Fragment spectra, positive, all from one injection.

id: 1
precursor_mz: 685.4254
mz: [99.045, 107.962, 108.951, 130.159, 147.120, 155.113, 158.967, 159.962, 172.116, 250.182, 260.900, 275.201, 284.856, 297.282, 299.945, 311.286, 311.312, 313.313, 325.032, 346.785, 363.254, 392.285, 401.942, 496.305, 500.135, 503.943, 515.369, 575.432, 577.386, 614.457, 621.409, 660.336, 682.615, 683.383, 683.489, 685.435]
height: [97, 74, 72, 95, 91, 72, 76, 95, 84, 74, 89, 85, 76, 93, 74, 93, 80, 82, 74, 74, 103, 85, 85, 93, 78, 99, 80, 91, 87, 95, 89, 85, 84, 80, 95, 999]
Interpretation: Best ion formula, uncertain: C42H63NaO4P+. This ion alone may not settle the call. RT = 528 s

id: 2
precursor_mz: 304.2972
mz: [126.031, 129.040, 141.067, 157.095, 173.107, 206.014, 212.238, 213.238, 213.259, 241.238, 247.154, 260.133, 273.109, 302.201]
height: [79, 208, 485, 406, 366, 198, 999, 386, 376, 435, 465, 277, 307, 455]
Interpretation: Best ion formula, uncertain: C21H38N+. This scan alone may not settle the call. Much of the strong signal is not assigned to this ion. RT = 525 s

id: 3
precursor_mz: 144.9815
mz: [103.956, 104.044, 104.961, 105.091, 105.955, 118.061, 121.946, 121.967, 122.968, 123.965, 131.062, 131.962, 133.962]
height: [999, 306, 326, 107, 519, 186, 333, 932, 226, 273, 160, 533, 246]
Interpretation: Reads as inorganic or metal-containing ion. Confidence 0.80. RT = 536 s

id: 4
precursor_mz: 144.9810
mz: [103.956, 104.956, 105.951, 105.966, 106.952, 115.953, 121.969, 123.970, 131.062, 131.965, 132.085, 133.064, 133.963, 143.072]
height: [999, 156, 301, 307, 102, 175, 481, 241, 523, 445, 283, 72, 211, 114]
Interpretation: Reads as inorganic or metal-containing ion. This scan alone may not settle the call. Confidence 0.73. RT = 515 s

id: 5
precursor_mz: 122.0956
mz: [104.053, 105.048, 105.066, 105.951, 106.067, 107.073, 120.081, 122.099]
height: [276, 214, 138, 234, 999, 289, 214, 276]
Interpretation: Ion C8H12N+, likely [M+H]+ of C8H11N; structure open. RT = 497 s

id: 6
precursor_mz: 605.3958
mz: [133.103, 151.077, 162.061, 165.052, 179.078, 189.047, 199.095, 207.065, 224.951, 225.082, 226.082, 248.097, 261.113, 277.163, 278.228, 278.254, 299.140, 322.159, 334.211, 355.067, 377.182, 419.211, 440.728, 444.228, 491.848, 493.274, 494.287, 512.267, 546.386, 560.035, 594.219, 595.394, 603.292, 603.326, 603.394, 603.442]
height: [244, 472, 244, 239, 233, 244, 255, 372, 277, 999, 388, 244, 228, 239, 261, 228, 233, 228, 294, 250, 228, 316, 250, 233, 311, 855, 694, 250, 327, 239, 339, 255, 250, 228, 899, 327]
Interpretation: Best ion formula, uncertain: C33H58NaO8+. This scan alone may not settle the call. RT = 509 s

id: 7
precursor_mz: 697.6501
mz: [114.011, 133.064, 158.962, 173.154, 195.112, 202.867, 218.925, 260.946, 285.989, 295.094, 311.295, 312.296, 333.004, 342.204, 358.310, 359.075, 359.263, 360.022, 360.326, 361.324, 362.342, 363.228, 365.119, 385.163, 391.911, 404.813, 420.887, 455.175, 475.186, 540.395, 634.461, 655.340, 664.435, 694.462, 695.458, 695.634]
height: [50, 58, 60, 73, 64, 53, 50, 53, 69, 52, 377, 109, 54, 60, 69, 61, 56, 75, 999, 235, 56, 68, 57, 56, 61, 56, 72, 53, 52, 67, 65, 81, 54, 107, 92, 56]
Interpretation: Best ion formula, uncertain: C44H86N2NaO2+. This ion alone may not settle the call. Confidence 0.83. RT = 498 s.
Fragment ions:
361.324: C23H41N2O+
311.295: C20H39O2+
173.154: C10H21O2+

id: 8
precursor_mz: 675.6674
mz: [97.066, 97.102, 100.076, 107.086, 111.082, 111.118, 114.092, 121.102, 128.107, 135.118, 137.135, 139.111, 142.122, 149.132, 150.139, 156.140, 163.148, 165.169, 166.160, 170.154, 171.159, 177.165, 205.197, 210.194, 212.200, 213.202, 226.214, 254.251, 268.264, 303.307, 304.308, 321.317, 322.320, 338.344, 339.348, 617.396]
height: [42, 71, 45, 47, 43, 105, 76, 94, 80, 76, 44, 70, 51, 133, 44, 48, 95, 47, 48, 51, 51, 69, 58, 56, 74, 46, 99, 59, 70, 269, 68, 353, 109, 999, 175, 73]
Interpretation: Tentatively the lipid FA 22:1 amide (C22H43NO, [2M+H]+). This ion alone may not settle the call. Confidence 0.69. RT = 496 s.
Fragment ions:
338.344: C22H44NO+
321.317: C22H41O+
303.307: C22H39+
268.264: C17H34NO+
254.251: C16H32NO+
212.200: C13H26NO+
205.197: C15H25+
177.165: C13H21+
170.154: C10H20NO+
166.160: C11H20N+
163.148: C12H19+
156.140: C9H18NO+
149.132: C11H17+
142.122: C8H16NO+
139.111: C9H15O+
135.118: C10H15+
128.107: C7H14NO+
121.102: C9H13+
114.092: C6H12NO+
111.118: C8H15+
111.082: C7H11O+
107.086: C8H11+
100.076: C5H10NO+
97.102: C7H13+
97.066: C6H9O+

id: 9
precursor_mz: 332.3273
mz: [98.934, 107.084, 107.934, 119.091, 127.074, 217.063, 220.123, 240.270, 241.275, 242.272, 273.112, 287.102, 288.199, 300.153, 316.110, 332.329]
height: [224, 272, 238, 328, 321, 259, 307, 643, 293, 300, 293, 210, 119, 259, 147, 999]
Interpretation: Best ion formula, uncertain: C23H42N+. This scan alone may not settle the call. Much of the strong signal is not assigned to this ion. RT = 524 s

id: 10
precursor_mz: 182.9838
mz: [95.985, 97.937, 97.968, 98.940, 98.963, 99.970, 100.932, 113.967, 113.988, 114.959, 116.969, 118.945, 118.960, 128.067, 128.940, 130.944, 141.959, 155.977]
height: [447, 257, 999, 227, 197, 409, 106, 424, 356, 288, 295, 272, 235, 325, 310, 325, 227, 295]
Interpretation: Reads as inorganic or metal-containing ion. This scan alone may not settle the call. Confidence 0.78. RT = 571 s

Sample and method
MS platform: maXis
Study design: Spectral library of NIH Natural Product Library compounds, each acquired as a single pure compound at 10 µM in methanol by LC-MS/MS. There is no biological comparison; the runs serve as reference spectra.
Run details: method: Bruker maXis qTOF, positive ESI, C18 reversed phase LC-MS/MS; material: natural product library compound MLS001162685; run type: standard
Study: NIH Natural Products Library
